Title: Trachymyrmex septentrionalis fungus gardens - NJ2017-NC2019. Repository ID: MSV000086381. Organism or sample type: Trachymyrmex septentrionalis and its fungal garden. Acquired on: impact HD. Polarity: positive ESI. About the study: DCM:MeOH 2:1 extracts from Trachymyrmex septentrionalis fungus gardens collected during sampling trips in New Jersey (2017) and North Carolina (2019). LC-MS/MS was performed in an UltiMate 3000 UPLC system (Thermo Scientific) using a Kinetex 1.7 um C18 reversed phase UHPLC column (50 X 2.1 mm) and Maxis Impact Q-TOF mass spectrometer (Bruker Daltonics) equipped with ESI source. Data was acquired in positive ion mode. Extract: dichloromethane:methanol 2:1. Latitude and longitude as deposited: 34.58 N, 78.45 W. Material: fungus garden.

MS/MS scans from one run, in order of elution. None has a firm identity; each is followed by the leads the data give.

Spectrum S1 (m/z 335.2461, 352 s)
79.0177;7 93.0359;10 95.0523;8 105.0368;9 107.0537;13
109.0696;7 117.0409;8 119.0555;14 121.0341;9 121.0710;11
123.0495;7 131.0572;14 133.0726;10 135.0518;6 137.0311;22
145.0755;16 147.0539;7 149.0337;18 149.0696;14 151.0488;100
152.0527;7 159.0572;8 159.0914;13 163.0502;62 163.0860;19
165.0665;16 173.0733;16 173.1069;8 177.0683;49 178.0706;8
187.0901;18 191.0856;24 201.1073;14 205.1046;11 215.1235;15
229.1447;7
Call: Small ions: 173.1069 C11H13N2+, 159.0914 C10H11N2+, 79.0177 C5H3O+. Formula: undetermined. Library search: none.

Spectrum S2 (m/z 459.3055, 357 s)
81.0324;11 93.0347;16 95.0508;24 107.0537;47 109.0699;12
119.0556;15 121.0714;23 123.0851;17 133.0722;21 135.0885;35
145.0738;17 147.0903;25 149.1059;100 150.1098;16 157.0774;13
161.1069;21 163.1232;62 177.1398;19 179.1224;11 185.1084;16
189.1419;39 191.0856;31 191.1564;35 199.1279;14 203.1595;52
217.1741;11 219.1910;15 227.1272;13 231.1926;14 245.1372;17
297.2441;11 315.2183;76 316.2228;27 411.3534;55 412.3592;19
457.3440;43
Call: Small ions: 163.1232 C10H15N2+, 161.1069 C10H13N2+. Formula: undetermined. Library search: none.

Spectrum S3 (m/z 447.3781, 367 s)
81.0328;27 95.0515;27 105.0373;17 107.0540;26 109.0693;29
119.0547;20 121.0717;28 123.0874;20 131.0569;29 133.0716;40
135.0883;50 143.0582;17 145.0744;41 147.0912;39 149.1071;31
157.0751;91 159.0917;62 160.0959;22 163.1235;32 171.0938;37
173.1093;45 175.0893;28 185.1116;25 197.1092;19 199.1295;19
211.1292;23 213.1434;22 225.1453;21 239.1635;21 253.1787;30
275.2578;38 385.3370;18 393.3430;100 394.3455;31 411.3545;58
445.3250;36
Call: Small ions: 163.1235 C10H15N2+, 159.0917 C10H11N2+, 149.1071 C9H13N2+. Formula: undetermined. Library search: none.

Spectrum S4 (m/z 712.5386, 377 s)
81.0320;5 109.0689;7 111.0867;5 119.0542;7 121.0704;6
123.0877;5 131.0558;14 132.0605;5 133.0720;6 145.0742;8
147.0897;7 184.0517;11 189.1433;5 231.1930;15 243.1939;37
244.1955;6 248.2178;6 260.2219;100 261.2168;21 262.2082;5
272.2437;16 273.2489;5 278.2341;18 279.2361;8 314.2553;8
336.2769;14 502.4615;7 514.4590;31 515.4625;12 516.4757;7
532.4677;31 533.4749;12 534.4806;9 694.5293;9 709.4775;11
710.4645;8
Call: Probably HexCer 34:3;O3, C40H73NO9, as [M+H]+.

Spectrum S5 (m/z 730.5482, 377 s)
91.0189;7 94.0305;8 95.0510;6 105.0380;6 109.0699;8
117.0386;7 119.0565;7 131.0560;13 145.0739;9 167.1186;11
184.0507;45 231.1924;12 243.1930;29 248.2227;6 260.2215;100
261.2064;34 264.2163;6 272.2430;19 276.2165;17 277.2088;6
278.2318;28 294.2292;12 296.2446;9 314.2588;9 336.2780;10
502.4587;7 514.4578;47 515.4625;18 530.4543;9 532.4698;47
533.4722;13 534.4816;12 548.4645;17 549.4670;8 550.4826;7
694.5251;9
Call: Probably HexCer 34:2;O4, C40H75NO10, as [M+H]+. A better scan would help confirm this.
Annotated peaks: 248.2227 C13H30NO3+; 260.2215 C14H30NO3+; 261.2064 C14H29O4+; 264.2163 C13H30NO4+; 276.2165 C14H30NO4+; 278.2318 C14H32NO4+; 550.4826 C34H64NO4+; 694.5251 C40H72NO8+

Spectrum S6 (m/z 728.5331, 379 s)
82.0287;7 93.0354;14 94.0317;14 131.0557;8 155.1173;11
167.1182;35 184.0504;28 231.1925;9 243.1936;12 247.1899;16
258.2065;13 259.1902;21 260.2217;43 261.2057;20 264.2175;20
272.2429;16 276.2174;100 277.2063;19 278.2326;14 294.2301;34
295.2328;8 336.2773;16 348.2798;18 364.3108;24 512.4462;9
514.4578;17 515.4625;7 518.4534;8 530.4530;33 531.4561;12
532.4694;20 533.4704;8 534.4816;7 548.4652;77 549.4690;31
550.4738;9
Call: Small ions: 167.1182 C9H15N2O+, 82.0287 C4H4NO+. Formula: undetermined. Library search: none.

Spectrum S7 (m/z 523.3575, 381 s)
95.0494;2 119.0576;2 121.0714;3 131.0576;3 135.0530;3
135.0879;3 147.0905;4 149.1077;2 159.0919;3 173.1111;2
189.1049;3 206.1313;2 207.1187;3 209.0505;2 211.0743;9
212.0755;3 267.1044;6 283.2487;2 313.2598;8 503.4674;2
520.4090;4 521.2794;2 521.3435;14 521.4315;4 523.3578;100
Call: Small ions: 159.0919 C10H11N2+, 149.1077 C9H13N2+, 95.0494 C6H7O+. Formula: undetermined. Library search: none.

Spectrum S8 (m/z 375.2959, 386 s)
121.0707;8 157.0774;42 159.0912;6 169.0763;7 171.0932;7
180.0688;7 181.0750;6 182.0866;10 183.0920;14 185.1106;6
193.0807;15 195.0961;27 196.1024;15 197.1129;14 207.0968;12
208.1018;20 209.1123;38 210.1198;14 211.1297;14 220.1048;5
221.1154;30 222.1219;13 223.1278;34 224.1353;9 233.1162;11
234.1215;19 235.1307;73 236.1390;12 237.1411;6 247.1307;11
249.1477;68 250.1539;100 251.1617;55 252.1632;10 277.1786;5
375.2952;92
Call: Small ions: 169.0763 C11H9N2+, 159.0912 C10H11N2+. Formula: undetermined. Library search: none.

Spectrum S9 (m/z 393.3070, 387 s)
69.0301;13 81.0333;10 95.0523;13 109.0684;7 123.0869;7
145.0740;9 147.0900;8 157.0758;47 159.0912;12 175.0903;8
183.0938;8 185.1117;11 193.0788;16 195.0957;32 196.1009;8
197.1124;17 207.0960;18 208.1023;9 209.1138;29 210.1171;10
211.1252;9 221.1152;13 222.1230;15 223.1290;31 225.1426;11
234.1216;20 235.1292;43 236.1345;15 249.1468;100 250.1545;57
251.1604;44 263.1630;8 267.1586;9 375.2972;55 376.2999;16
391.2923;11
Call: Small ions: 159.0912 C10H11N2+, 157.0758 C10H9N2+, 81.0333 C5H5O+. Formula: undetermined. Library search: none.

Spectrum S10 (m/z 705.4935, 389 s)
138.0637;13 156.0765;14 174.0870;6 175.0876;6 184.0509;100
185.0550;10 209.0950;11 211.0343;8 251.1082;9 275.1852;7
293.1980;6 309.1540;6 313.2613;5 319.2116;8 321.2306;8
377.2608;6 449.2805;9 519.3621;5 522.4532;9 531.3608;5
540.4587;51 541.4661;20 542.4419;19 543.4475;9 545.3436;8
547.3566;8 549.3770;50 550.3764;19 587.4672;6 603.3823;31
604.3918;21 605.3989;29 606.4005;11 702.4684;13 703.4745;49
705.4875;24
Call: Small ions: 174.0870 C6H12N3O3+, 156.0765 C6H10N3O2+. Formula: undetermined. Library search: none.

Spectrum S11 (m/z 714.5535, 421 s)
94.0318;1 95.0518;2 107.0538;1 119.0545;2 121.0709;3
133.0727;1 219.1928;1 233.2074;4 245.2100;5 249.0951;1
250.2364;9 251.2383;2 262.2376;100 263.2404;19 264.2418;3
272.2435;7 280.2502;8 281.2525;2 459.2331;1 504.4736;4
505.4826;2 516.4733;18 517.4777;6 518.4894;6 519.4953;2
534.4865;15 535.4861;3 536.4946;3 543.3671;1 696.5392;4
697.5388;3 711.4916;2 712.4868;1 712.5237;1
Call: Tentatively the lipid HexCer 34:2;O3 (C40H75NO9, [M+H]+).
Annotated peaks: 262.2376 C14H32NO3+; 534.4865 C34H64NO3+

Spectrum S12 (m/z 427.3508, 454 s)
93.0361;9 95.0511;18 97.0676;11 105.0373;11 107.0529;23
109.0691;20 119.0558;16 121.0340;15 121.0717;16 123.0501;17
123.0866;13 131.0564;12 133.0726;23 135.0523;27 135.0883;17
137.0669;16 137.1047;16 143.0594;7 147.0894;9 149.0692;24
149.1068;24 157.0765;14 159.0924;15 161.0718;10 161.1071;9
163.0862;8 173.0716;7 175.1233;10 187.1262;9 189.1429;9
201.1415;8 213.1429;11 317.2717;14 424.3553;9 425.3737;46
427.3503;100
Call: Small ions: 163.0862 C9H11N2O+, 161.1071 C10H13N2+, 157.0765 C10H9N2+. Formula: undetermined. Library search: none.

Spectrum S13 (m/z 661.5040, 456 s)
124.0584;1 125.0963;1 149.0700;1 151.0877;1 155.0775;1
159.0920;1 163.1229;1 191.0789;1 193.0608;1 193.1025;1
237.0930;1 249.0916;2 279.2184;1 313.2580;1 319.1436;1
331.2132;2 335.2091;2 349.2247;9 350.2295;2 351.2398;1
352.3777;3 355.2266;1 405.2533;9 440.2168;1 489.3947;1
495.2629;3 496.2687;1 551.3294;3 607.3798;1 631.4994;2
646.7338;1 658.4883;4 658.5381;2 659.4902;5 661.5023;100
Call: Small ions: 163.1229 C10H15N2+, 159.0920 C10H11N2+, 125.0963 C8H13O+. Formula: undetermined. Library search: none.

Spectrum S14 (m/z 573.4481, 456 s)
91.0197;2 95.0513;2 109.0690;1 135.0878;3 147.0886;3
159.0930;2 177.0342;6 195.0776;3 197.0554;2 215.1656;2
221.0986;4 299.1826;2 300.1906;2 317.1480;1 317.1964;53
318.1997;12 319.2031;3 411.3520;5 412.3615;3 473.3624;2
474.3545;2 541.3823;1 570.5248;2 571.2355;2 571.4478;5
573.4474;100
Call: Ranked ion formulas (unconfirmed): C31H61N2O7+ (30% of fragment height). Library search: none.

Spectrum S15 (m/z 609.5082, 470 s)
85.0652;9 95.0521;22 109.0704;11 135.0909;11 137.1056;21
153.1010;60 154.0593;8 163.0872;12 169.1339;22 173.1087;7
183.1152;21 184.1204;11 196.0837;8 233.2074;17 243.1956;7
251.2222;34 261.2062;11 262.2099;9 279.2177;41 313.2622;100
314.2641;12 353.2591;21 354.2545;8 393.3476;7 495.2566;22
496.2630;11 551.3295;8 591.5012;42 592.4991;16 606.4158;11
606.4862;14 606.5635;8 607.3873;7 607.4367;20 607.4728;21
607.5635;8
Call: Small ions: 169.1339 C9H17N2O+, 85.0652 C5H9O+. Formula: undetermined. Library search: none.

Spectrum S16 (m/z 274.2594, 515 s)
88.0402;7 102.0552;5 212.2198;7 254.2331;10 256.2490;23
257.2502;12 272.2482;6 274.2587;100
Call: Mass differences fit H2O to 256.2490. Formula: undetermined. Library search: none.
